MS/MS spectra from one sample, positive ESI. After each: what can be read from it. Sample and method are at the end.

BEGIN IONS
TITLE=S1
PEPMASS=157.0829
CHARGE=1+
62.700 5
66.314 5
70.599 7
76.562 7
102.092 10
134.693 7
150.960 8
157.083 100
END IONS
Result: The ion is C6H14NaO3+. Another ion of the same compound would help confirm this. Retention 12.0 min.

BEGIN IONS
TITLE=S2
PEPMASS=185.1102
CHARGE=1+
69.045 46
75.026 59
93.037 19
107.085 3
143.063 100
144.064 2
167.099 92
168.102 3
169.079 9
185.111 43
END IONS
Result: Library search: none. Formula: undetermined. Precursor loses H2O to 167.099, C3H6 to 143.063. Low-mass fragments fit 69.045 C3H5N2+. Retention 11.7 min.

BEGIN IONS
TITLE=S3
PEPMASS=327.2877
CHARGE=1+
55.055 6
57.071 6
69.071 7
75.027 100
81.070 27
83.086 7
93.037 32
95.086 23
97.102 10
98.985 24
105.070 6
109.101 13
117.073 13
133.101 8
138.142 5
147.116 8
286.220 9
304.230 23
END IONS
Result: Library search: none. Formula: undetermined. Low-mass fragments fit 109.101 C8H13+, 105.070 C8H9+, 97.102 C7H13+, 95.086 C7H11+, 83.086 C6H11+, 81.070 C6H9+, 69.071 C5H9+, 57.071 C4H9+, 55.055 C4H7+. Retention 12.0 min.

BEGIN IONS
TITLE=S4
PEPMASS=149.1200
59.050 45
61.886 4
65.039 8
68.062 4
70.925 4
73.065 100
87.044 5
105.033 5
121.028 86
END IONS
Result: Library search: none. Formula: undetermined. Retention 11.9 min.

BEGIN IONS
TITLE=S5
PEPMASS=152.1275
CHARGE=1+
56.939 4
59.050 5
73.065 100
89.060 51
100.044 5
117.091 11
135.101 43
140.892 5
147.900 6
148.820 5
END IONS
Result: Likely 2-(2-Ethoxyethoxy)ethanol, CCOCCOCCO (C6H14O3, [M+NH4]+). Confidence 0.81. Retention 12.1 min.
Structure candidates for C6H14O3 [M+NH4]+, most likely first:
  2-(2-Ethoxyethoxy)ethanol, CCOCCOCCO, p=81%
  other, p=19%
Peak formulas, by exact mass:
  59.050 C3H7O+ (loss of C3H11NO2)
  73.065 C4H9O+ (loss of C2H9NO2)
  89.060 C4H9O2+ (loss of C2H9NO)
  117.091 C6H13O2+ (loss of H2O + NH3)
  135.101 C6H15O3+ (loss of NH3)

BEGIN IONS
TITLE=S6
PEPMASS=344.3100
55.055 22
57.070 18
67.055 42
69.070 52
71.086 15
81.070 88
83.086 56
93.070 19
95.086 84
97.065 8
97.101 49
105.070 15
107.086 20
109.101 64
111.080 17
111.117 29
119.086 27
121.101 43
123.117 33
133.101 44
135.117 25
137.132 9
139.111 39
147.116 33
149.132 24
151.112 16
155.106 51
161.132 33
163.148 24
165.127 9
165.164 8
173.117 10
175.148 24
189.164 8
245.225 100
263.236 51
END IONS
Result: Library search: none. Formula: undetermined. Low-mass fragments fit 137.132 C10H17+, 135.117 C10H15+, 133.101 C10H13+, 123.117 C9H15+, 121.101 C9H13+, 119.086 C9H11+, 111.117 C8H15+, 111.080 C7H11O+, 109.101 C8H13+, 107.086 C8H11+, 105.070 C8H9+, 97.101 C7H13+, 97.065 C6H9O+, 95.086 C7H11+, 93.070 C7H9+, 83.086 C6H11+, 81.070 C6H9+, 71.086 C5H11+, 69.070 C5H9+, 67.055 C5H7+, 57.070 C4H9+, 55.055 C4H7+. Retention 12.0 min.

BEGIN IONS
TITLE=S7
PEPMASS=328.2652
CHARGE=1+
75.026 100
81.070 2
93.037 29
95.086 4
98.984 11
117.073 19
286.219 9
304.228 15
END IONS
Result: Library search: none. Formula candidates: C19H38NOS+ 0.44. Retention 11.8 min.

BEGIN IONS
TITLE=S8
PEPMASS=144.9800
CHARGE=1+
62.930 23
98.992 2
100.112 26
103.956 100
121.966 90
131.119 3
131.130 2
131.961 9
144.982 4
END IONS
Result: Reads as inorganic or metal-containing ion. Confidence 0.80. Retention 11.8 min.

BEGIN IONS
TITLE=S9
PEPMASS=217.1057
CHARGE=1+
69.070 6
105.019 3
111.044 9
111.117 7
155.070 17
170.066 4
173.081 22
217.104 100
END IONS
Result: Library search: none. Formula candidates: C10H17O5+ 0.89. If right, neutral C10H16O5, [M+H]+. Assuming C10H17O5+: fragments: 173.081 C8H13O4+, 155.070 C8H11O3+, 111.117 C8H15+, 111.044 C6H7O2+, 105.019 C3H5O4+, 69.070 C5H9+. Retention 11.7 min.

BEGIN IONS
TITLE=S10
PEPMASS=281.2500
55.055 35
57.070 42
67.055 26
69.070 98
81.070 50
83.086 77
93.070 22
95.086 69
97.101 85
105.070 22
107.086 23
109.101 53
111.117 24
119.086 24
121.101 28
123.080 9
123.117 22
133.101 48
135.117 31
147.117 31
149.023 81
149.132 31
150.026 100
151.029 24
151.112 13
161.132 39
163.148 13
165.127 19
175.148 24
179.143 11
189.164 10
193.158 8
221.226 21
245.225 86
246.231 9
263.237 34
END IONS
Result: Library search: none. Formula: undetermined. Low-mass fragments fit 111.117 C8H15+, 81.070 C6H9+, 69.070 C5H9+, 67.055 C5H7+, 57.070 C4H9+, 55.055 C4H7+. Retention 11.7 min.

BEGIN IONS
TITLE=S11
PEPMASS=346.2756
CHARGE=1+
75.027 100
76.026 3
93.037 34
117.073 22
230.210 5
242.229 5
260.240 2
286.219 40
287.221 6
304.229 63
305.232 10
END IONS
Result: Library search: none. Formula candidates: C19H40NO2S+ 0.23. Precursor loses C3H6 to 304.229. Retention 11.6 min.

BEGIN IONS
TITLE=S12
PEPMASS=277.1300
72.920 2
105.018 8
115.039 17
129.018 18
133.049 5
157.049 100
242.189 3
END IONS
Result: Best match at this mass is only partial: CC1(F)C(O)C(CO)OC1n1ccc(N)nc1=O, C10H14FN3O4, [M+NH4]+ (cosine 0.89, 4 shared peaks). Formula: undetermined. Low-mass fragments fit 115.039 C5H7O3+, 105.018 C3H5O4+. Retention 11.8 min.

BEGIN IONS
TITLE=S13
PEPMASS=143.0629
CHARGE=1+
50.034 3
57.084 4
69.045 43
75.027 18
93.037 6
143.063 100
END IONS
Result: Ion C6H11N2S+, likely [M+H]+ of C6H10N2S; structure open. A better scan would help confirm this. Confidence 0.83. Retention 11.8 min.
Peak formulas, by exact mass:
  69.045 C3H5N2+ (loss of C3H6S)
  75.027 C3H7S+ (loss of C3H4N2)
  143.063 C6H11N2S+ precursor

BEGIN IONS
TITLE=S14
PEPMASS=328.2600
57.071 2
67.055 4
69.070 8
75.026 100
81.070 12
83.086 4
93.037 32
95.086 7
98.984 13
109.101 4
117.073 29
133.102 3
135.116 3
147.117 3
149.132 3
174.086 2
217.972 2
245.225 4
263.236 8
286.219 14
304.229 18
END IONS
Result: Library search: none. Formula: undetermined. Low-mass fragments fit 95.086 C7H11+, 81.070 C6H9+, 69.070 C5H9+. Retention 12.0 min.

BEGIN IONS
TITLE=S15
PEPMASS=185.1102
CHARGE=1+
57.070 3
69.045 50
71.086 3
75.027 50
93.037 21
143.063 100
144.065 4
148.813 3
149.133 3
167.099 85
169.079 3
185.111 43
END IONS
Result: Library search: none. Formula: undetermined. Precursor loses H2O to 167.099, C3H6 to 143.063. Low-mass fragments fit 69.045 C3H5N2+. Retention 12.1 min.

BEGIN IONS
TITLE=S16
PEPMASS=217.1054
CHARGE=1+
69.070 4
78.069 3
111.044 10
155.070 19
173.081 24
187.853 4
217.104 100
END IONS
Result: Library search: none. Formula candidates: C10H17O5+ 0.51. If right, neutral C10H16O5, [M+H]+. Assuming C10H17O5+: fragments: 173.081 C8H13O4+, 155.070 C8H11O3+, 111.044 C6H7O2+, 69.070 C5H9+. Retention 12.1 min.

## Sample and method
Listed for the study as a whole: Bacteria, Fungi
Acquired on: Q Exactive Plus
Setting: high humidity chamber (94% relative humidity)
Material: building material coupon swab
Project: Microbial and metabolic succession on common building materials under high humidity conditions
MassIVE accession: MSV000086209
